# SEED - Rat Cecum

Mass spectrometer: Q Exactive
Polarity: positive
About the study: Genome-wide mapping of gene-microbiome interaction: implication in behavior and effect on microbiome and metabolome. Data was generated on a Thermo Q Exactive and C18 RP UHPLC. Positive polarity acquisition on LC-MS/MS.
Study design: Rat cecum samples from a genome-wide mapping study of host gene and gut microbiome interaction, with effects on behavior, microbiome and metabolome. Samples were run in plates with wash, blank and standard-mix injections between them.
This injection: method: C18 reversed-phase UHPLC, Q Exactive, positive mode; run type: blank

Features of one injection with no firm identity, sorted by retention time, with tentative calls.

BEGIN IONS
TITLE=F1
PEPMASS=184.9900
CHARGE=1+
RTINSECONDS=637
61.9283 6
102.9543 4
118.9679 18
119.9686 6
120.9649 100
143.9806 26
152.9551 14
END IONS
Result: Likely inorganic or metal-containing ion.

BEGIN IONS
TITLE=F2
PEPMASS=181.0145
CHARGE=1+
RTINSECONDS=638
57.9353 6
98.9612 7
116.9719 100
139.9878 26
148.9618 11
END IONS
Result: Likely inorganic or metal-containing ion.

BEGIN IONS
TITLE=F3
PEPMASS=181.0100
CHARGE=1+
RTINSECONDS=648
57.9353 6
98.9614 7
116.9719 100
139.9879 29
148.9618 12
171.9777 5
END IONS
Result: Likely inorganic or metal-containing ion.

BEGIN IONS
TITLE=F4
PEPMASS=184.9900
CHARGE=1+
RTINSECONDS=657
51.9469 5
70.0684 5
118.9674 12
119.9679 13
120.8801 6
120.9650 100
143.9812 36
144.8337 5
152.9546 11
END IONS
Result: Likely inorganic or metal-containing ion.

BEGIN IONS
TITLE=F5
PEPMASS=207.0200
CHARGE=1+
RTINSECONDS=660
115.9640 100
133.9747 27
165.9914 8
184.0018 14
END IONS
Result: Likely inorganic or metal-containing ion. This scan alone may not settle the call.

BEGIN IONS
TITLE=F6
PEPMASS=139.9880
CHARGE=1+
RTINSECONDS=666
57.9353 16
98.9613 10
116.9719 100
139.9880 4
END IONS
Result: Likely inorganic or metal-containing ion.

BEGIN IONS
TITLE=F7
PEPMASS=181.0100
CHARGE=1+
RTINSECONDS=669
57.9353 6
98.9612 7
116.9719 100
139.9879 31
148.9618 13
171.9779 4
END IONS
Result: Likely inorganic or metal-containing ion.

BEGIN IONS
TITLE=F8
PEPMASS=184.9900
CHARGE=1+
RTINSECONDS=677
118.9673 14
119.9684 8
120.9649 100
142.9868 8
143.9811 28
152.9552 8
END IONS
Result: Likely inorganic or metal-containing ion.

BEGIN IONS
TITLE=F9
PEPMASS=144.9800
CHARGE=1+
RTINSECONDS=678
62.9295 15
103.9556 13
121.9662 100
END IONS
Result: Likely inorganic or metal-containing ion. This scan alone may not settle the call.

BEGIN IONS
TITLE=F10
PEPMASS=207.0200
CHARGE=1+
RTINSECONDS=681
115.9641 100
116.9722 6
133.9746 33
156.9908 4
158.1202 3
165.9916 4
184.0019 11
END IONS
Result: Likely inorganic or metal-containing ion. This scan alone may not settle the call.

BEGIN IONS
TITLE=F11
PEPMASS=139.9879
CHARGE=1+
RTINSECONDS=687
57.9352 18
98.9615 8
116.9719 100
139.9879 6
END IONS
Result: Likely inorganic or metal-containing ion.

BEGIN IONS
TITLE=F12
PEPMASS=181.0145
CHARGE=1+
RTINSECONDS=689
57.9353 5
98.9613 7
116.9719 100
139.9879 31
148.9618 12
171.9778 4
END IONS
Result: Likely inorganic or metal-containing ion.

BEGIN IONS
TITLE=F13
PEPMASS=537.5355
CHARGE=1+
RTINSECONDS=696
281.2948 29 C18H37N2+
282.2785 100 C18H36NO+
283.2817 11
299.3054 23 C18H39N2O+
END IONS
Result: [M+H]+ of C34H68N2O2; a weak lead is N-[2-(hexadecanoylamino)ethyl]hexadecanamide, CCCCCCCCCCCCCCCC(=O)NCCNC(=O)CCCCCCCCCCCCCCC or something close to it. Class: Fatty Acyls.
Ranked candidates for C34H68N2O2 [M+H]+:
  N-[2-(hexadecanoylamino)ethyl]hexadecanamide, CCCCCCCCCCCCCCCC(=O)NCCNC(=O)CCCCCCCCCCCCCCC: 68%
  none of these: 32%

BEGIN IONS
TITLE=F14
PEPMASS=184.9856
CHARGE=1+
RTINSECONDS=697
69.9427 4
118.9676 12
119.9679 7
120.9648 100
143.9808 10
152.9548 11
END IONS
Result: Likely inorganic or metal-containing ion.

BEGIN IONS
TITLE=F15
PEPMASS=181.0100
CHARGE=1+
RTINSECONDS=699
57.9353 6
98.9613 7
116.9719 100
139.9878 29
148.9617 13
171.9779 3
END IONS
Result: Likely inorganic or metal-containing ion.

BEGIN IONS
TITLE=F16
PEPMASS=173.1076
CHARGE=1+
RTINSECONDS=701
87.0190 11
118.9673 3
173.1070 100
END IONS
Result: Tentative composition C11H13N2+. This scan alone may not settle the call.

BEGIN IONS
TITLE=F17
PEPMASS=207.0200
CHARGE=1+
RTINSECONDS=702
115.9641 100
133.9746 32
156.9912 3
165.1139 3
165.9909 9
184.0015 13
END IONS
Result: Likely inorganic or metal-containing ion. This scan alone may not settle the call.

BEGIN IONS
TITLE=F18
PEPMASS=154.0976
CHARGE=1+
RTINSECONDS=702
72.9376 6
113.9636 13
126.0662 100 C5H8N3O+
131.9742 5
154.0975 73 C7H12N3O+ (precursor)
END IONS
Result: Likely formula C7H11N3O ([M+H]+, ion C7H12N3O+).
Ranked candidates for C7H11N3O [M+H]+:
  4-ethoxy-6-methylpyrimidin-2-amine, CCOc1cc(C)nc(N)n1: 12%
  none of these: 88%

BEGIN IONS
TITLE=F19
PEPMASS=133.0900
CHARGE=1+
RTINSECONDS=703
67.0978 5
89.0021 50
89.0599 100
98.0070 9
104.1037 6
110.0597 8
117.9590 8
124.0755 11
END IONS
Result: No confident match or formula.

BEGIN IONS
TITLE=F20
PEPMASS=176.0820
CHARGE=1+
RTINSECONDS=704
93.0448 15 C5H5N2+
122.0840 6 C7H10N2+•
133.0762 8 C8H9N2+
134.0713 19 C7H8N3+
134.0965 13
135.0554 6 C7H7N2O+
135.0658 5
135.0920 10
136.0994 22
148.0873 10 C8H10N3+
149.0820 6
149.1076 6
158.0714 3 C9H8N3+
176.0817 100 C9H10N3O+ (precursor)
END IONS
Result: The ion is C9H10N3O+.

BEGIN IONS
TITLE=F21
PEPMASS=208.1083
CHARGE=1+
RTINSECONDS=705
115.9640 38
117.9595 77
124.0871 13 C6H10N3+
135.9702 21
148.0871 14 C8H10N3+
148.1123 16
149.0711 61 C8H9N2O+
150.0654 23 C7H8N3O+
162.0912 14
165.1139 13
166.0975 100 C8H12N3O+
167.0932 26 C9H13NO2+•
190.0974 28 C10H12N3O+
208.1083 59 C10H14N3O2+ (precursor)
END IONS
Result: Tentative composition C10H14N3O2+.
Ranked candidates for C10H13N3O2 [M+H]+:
  N-(3-acetamido-5-aminophenyl)acetamide, CC(=O)Nc1cc(N)cc(NC(C)=O)c1: 10%
  N-(3-acetamido-4-aminophenyl)acetamide, CC(=O)Nc1ccc(N)c(NC(C)=O)c1: 5%
  N-(4-acetamido-3-aminophenyl)acetamide, CC(=O)Nc1ccc(NC(C)=O)c(N)c1: 3%
  none of these: 82%

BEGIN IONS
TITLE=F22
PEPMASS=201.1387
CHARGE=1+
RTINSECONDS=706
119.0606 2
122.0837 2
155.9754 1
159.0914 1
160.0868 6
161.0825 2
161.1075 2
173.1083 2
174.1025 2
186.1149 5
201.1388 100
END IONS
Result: Tentative composition C13H17N2+. This scan alone may not settle the call.

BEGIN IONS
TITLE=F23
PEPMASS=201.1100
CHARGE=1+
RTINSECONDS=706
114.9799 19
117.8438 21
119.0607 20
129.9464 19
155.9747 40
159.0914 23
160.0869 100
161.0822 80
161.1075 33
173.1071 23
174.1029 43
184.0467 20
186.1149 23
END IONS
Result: Unassigned.

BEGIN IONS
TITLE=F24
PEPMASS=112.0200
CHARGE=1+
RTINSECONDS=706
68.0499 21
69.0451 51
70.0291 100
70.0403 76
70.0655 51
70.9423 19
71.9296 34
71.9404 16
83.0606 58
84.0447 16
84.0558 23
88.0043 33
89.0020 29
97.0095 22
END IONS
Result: Unassigned.

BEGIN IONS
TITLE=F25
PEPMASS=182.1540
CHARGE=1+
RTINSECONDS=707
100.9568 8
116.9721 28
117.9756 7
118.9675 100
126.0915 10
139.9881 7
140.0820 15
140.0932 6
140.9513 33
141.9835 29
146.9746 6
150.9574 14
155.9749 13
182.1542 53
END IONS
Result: Likely inorganic or metal-containing ion. This scan alone may not settle the call.

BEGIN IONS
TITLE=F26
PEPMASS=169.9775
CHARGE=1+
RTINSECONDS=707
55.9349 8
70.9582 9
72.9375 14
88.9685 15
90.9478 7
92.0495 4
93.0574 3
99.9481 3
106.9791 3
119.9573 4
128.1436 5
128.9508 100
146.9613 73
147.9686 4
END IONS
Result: Likely inorganic or metal-containing ion.

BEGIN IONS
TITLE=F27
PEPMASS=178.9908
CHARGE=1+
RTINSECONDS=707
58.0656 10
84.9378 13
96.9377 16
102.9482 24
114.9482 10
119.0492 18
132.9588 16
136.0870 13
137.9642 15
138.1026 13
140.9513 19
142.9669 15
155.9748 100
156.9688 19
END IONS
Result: Likely inorganic or metal-containing ion.

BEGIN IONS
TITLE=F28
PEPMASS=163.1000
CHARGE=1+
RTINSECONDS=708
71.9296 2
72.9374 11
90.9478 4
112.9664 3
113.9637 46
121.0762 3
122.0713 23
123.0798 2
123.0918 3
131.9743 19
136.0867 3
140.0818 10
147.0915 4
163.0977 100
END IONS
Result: Unknown.

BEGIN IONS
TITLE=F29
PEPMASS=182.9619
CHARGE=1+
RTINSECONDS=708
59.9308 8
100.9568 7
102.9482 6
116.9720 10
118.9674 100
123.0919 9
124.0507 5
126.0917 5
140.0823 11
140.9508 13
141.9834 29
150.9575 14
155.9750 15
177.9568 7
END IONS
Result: Likely inorganic or metal-containing ion.
